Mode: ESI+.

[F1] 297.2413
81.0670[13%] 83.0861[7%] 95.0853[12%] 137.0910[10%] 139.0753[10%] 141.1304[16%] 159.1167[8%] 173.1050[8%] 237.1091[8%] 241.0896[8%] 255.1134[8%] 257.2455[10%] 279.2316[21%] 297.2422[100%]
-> Best ion formula, uncertain: C18H33O3+. Observed at 541 s.

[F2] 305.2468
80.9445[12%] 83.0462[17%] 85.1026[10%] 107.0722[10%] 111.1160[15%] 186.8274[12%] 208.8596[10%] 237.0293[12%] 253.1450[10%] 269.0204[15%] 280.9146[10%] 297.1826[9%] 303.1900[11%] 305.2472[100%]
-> Best ion formula, uncertain: C20H33O2+. Observed at 535 s.

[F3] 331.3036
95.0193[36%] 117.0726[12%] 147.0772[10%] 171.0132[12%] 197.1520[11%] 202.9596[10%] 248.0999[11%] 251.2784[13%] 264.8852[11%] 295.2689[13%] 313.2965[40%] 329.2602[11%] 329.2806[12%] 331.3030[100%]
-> No confident match or formula. Observed at 560 s.

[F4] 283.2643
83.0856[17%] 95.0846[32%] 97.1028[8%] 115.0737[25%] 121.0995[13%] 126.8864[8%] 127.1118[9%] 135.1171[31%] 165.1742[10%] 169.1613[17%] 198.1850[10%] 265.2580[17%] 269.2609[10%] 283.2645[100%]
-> Best ion formula, uncertain: C18H35O2+. Observed at 564 s.

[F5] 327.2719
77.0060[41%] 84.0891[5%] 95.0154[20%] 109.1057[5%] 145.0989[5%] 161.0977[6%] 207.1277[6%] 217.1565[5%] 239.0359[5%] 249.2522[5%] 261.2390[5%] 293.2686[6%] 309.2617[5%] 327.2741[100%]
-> Precursor loses H2O to 309.2617. Observed at 538 s.

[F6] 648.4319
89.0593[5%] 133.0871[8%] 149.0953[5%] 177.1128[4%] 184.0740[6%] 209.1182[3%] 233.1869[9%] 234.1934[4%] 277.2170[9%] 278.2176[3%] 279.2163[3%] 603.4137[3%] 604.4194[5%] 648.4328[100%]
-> By mass alone: 89.0593 C4H9O2+. Possible markers: 89.0593 (polyethylene glycol unit). Observed at 529 s.

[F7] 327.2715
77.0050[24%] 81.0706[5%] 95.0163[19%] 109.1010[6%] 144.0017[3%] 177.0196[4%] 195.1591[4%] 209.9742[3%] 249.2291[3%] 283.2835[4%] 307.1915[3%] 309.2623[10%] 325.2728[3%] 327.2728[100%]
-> By mass alone: 109.1010 C8H13+, 81.0706 C6H9+. Observed at 539 s.

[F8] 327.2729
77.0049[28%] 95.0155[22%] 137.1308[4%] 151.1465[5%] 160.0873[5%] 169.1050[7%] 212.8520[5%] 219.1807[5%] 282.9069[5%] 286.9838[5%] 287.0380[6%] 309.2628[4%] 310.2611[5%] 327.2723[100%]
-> Precursor loses H2O to 309.2628. Observed at 536 s.

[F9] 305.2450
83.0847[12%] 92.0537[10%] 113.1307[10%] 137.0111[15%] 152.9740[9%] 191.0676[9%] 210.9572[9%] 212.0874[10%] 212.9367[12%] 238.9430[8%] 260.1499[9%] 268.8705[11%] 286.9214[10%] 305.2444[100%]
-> Ion formula C18H34NaO2+; adduct and structure open. Another ion of the same compound would help confirm this. Observed at 534 s.

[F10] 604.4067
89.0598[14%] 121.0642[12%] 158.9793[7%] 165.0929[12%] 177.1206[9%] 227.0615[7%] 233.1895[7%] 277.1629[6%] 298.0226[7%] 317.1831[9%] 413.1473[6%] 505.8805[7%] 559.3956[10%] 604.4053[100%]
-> Best ion formula, uncertain: C31H58NO10+. The call may need more than this one scan. Observed at 529 s.

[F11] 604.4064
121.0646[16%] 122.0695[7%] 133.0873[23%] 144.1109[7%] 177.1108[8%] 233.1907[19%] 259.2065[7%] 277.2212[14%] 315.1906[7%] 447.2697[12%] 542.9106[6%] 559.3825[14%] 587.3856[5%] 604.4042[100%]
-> Precursor loses CH3NO to 559.3825. Observed at 530 s.

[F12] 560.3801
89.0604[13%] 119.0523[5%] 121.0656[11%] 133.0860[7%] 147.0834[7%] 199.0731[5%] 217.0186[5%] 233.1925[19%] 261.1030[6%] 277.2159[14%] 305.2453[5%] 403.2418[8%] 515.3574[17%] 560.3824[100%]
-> Best ion formula, uncertain: C29H54NO9+. The call may need more than this one scan. Observed at 532 s.

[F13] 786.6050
86.0959[3%] 123.0774[3%] 125.0010[7%] 184.0751[100%](C12H10NO+) 185.0772[8%] 383.1669[4%] 415.2001[3%] 702.4178[3%] 786.6066[25%](C44H85NO8P+ precursor)
-> Best ion formula, uncertain: C44H85NO8P+. Likely class: Glycerophospholipids. Observed at 544 s.

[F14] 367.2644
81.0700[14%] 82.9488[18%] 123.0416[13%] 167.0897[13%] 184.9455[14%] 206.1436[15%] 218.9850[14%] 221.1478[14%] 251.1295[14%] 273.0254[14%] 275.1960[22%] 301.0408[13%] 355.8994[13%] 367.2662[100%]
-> By mass alone: 81.0700 C6H9+. Observed at 541 s.

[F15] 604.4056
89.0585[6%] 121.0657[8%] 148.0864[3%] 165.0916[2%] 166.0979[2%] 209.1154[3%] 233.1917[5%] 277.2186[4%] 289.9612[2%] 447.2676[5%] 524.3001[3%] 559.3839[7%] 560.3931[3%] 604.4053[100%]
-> Best ion formula, uncertain: C31H58NO10+. The call may need more than this one scan. Observed at 531 s.

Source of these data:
Mass spectrometer: maXis 4G
Sample metadata: run type: blank
Data set: Nobel twin study blood plasma
Keywords: blood, serum, twins, NAFLD, Cirrhosis
Repository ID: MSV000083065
